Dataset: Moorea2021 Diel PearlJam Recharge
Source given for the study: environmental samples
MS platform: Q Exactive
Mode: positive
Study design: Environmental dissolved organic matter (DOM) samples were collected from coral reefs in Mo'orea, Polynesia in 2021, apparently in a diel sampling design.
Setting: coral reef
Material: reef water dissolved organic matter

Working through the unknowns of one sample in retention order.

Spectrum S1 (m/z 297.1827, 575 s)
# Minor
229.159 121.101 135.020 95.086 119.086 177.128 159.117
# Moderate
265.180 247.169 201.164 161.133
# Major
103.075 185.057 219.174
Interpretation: Fragments with one fitting formula: 161.133 C12H17+, 159.117 C12H15+, 121.101 C9H13+, 119.086 C9H11+, 103.075 C5H11O2+, 95.086 C7H11+.

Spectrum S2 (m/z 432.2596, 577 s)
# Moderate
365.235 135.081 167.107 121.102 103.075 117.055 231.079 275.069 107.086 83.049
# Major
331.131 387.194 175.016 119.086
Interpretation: The ion is C21H38NO8+. A better scan would help confirm this. Some main peaks are unassigned, so the spectrum may be mixed.

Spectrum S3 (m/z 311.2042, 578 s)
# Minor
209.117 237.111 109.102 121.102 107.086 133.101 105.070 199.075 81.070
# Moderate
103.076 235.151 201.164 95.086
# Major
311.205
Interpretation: Candidate ion formulas, none certain: C18H31O2S+, score 0.70. If C18H31O2S+: assigned ions: 235.151 C15H23S+, 201.164 C15H21+, 133.101 C10H13+, 121.102 C9H13+, 109.102 C8H13+, 107.086 C8H11+, 105.070 C8H9+, 103.076 C5H11O2+, 95.086 C7H11+, 81.070 C6H9+.

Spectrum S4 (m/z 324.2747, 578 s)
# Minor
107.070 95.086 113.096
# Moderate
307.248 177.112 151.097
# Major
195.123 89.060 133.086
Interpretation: Likely CCCCCCCCOCCOCCOCCOCCO (C16H34O5, [M+NH4]+). Class: Organooxygen compounds.
Fragment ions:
- 89.060 C4H9O2+
- 107.070 C4H11O3+
- 133.086 C6H13O3+ (loss of C10H25NO2)
- 151.097 C6H15O4+ (loss of C10H23NO)
- 177.112 C8H17O4+ (loss of C8H21NO)
- 195.123 C8H19O5+ (loss of C8H19N)
- 307.248 C16H35O5+ (loss of NH3)
Possible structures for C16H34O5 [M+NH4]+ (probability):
- CCCCCCCCOCCOCCOCCOCCO: 72%
- none of these: 28%

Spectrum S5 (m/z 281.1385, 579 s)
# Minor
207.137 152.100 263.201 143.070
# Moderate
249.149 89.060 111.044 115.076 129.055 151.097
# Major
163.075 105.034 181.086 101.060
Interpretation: Likely formula C15H20O5 ([M+H]+, ion C15H21O5+).
Fragment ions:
- 89.060 C4H9O2+ (loss of C11H12O3)
- 101.060 C5H9O2+ (loss of C10H12O3)
- 105.034 C7H5O+ (loss of C8H16O4)
- 111.044 C6H7O2+ (loss of C9H14O3)
- 115.076 C6H11O2+ (loss of C9H10O3)
- 129.055 C6H9O3+ (loss of C9H12O2)
- 143.070 C7H11O3+ (loss of C8H10O2)
- 151.097 C6H15O4+ (loss of C9H6O)
- 163.075 C10H11O2+ (loss of C5H10O3)
- 181.086 C10H13O3+ (loss of C5H8O2)
- 207.137 C13H19O2+ (loss of C2H2O3)

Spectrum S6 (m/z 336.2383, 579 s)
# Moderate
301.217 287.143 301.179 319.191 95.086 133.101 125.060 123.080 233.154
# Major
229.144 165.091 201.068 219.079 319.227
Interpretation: The ion is C16H34NO6+. A better scan would help confirm this. Some main peaks are unassigned, so the spectrum may be mixed.

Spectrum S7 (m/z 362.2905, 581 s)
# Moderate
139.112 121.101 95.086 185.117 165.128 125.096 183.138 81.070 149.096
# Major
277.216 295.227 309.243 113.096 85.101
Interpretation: Tentatively the lipid FA 18:1;O3 methyl ester (C19H36O5, [M+NH4]+).
Fragment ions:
- 81.070 C6H9+
- 85.101 C6H13+
- 95.086 C7H11+
- 113.096 C7H13O+
- 121.101 C9H13+
- 125.096 C8H13O+
- 139.112 C9H15O+
- 149.096 C10H13O+
- 165.128 C11H17O+ (loss of C8H23NO4)
- 183.138 C11H19O2+ (loss of C8H21NO3)
- 185.117 C10H17O3+ (loss of C9H23NO2)
- 277.216 C18H29O2+ (loss of CH11NO3)
- 295.227 C18H31O3+ (loss of CH9NO2)
- 309.243 C19H33O3+ (loss of 2 H2O + NH3)

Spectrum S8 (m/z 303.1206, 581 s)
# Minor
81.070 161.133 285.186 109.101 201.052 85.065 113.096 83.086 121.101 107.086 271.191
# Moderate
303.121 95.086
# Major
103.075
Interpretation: Ion formula probably C15H20NaO5+. A better scan would help confirm this.
Fragment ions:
- 81.070 C6H9+
- 95.086 C7H11+
- 103.075 C5H11O2+
- 109.101 C8H13+ (loss of C7H7NaO5)
- 161.133 C12H17+ (loss of C3H3NaO5)
- 201.052 C10H10NaO3+ (loss of C5H10O2)
- 303.121 C15H20NaO5+ precursor
